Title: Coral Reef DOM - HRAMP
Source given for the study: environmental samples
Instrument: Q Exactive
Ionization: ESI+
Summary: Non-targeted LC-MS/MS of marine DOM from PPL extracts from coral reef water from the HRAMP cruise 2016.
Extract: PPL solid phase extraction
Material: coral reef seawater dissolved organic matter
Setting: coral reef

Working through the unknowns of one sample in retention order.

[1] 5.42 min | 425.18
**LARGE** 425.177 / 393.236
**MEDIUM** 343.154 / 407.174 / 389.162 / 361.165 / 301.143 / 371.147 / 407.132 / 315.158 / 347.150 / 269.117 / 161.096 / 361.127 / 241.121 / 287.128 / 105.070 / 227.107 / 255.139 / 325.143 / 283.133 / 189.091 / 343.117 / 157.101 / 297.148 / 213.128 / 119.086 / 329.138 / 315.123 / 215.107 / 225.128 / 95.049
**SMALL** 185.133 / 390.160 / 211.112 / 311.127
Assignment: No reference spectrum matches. Formula: undetermined. By mass alone: 157.101 C12H13+, 119.086 C9H11+, 105.070 C8H9+, 95.049 C6H7O+.

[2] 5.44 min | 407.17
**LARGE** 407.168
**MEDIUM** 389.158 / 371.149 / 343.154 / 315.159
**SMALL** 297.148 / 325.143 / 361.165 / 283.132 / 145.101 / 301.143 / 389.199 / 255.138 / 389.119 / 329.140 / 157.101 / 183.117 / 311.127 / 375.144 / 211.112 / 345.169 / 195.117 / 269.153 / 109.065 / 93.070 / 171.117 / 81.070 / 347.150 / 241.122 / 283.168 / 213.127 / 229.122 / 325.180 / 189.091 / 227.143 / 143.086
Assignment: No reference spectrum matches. Formula: undetermined. By mass alone: 171.117 C13H15+, 157.101 C12H13+, 145.101 C11H13+, 143.086 C11H11+, 109.065 C7H9O+, 93.070 C7H9+, 81.070 C6H9+.

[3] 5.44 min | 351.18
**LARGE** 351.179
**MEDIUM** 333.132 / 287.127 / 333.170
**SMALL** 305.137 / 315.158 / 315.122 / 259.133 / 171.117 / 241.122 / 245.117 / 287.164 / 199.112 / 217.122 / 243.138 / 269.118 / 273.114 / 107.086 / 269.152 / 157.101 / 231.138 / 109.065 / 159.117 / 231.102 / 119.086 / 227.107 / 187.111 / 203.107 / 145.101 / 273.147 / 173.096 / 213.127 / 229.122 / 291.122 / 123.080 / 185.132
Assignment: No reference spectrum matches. Formula: undetermined. By mass alone: 171.117 C13H15+, 159.117 C12H15+, 157.101 C12H13+, 145.101 C11H13+, 123.080 C8H11O+, 119.086 C9H11+, 109.065 C7H9O+, 107.086 C8H11+.

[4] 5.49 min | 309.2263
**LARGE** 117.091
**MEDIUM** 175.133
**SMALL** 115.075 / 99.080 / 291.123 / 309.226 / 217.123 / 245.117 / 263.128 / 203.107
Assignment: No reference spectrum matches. Formula: undetermined. By mass alone: 117.091 C6H13O2+, 99.080 C6H11O+.

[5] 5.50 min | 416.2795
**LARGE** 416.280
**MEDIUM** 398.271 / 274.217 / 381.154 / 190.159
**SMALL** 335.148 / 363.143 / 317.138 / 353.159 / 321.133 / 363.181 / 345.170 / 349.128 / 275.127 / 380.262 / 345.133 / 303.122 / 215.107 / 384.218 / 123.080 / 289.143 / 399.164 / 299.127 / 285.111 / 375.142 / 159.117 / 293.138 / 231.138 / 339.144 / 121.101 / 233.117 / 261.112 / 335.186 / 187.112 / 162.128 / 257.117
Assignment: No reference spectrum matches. Formula: undetermined. By mass alone: 162.128 C11H16N+, 159.117 C12H15+, 123.080 C8H11O+, 121.101 C9H13+.

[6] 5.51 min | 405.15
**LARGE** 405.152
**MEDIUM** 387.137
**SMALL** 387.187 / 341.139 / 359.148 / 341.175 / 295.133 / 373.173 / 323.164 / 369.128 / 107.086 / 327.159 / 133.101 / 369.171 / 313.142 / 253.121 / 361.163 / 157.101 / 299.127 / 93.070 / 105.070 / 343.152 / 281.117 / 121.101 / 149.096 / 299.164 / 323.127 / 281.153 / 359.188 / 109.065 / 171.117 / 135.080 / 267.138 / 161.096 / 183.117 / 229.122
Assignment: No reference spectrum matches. Formula: undetermined. By mass alone: 171.117 C13H15+, 157.101 C12H13+, 149.096 C10H13O+, 135.080 C9H11O+, 133.101 C10H13+, 121.101 C9H13+, 109.065 C7H9O+, 107.086 C8H11+, 105.070 C8H9+, 93.070 C7H9+.

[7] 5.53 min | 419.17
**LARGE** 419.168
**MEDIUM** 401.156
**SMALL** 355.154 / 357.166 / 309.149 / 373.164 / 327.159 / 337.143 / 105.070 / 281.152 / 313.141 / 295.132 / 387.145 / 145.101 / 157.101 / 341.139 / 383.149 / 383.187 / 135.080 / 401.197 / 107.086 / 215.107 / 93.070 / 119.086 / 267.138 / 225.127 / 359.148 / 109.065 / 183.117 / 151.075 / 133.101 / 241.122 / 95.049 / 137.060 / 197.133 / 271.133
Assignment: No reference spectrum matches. Formula: undetermined. By mass alone: 157.101 C12H13+, 145.101 C11H13+, 135.080 C9H11O+, 133.101 C10H13+, 119.086 C9H11+, 109.065 C7H9O+, 107.086 C8H11+, 105.070 C8H9+, 95.049 C6H7O+, 93.070 C7H9+.

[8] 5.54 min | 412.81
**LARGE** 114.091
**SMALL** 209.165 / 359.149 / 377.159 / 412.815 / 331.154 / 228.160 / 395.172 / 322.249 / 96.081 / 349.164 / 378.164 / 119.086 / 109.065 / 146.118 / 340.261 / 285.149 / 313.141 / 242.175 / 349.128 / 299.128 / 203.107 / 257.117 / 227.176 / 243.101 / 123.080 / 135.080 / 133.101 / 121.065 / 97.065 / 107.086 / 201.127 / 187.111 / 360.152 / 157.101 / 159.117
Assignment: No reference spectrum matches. Formula: undetermined. By mass alone: 159.117 C12H15+, 157.101 C12H13+, 146.118 C7H16NO2+, 135.080 C9H11O+, 133.101 C10H13+, 123.080 C8H11O+, 121.065 C8H9O+, 119.086 C9H11+, 114.091 C6H12NO+, 109.065 C7H9O+, 107.086 C8H11+, 97.065 C6H9O+, 96.081 C6H10N+.

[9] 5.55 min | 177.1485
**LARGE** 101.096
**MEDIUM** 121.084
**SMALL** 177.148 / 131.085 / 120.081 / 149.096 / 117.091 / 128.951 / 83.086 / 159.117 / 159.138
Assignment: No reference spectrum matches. Formula: undetermined. By mass alone: 101.096 C6H13O+.

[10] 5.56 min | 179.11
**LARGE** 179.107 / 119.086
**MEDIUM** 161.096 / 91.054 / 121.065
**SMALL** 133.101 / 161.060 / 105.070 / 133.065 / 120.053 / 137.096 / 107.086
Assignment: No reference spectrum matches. Formula: undetermined.

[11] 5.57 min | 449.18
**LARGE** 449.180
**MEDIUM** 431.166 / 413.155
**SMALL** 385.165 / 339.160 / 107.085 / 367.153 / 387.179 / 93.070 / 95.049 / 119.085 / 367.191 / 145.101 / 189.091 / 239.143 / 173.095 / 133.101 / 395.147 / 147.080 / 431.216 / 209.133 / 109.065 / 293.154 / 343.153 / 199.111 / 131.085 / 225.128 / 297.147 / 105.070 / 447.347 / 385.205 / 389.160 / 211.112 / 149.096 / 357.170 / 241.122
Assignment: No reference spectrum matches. Formula: undetermined. By mass alone: 149.096 C10H13O+, 145.101 C11H13+, 133.101 C10H13+, 131.085 C10H11+, 119.085 C9H11+, 109.065 C7H9O+, 107.085 C8H11+, 105.070 C8H9+, 95.049 C6H7O+, 93.070 C7H9+.

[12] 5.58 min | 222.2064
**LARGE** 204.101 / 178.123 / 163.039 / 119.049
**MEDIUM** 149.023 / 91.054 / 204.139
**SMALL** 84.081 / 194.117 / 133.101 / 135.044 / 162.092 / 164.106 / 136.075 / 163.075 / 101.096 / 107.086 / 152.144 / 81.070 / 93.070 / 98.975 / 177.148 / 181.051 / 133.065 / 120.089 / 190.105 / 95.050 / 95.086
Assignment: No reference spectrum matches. Formula: undetermined.

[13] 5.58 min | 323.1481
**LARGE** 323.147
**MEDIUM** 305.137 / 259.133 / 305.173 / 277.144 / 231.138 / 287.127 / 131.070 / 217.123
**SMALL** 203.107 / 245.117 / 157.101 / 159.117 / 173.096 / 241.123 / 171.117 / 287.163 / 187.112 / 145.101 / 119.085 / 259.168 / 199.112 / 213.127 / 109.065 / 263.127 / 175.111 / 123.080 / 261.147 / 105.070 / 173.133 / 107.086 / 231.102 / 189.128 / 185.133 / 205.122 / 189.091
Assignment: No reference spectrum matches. Formula: undetermined. By mass alone: 173.133 C13H17+, 171.117 C13H15+, 159.117 C12H15+, 157.101 C12H13+, 145.101 C11H13+, 131.070 C6H11O3+, 123.080 C8H11O+, 119.085 C9H11+, 109.065 C7H9O+, 107.086 C8H11+, 105.070 C8H9+.

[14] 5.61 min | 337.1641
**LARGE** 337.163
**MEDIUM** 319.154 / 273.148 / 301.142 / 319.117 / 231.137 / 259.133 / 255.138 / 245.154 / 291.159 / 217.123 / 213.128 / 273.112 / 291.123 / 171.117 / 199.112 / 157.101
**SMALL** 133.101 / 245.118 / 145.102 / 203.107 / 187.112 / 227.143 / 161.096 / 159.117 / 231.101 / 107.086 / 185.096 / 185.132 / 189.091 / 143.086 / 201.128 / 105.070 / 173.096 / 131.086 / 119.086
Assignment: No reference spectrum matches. Formula: undetermined. By mass alone: 171.117 C13H15+, 159.117 C12H15+, 157.101 C12H13+, 145.102 C11H13+, 143.086 C11H11+, 133.101 C10H13+, 131.086 C10H11+, 119.086 C9H11+, 107.086 C8H11+, 105.070 C8H9+.

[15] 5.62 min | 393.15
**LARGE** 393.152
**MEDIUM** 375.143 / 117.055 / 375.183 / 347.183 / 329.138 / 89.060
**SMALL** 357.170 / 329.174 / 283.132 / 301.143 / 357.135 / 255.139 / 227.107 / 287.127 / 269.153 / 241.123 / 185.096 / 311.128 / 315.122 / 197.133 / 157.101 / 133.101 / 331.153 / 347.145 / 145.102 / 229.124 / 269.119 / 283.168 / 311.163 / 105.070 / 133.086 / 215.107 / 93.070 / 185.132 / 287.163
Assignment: Probably not a sample metabolite as such: calcium adduct ion, CaC15H31NO6S+. This scan alone may not settle the call.

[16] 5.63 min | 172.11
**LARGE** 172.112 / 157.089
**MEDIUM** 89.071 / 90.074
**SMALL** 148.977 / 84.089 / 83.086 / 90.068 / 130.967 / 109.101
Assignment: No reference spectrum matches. Formula: undetermined. By mass alone: 89.071 C3H9N2O+, 83.086 C6H11+.
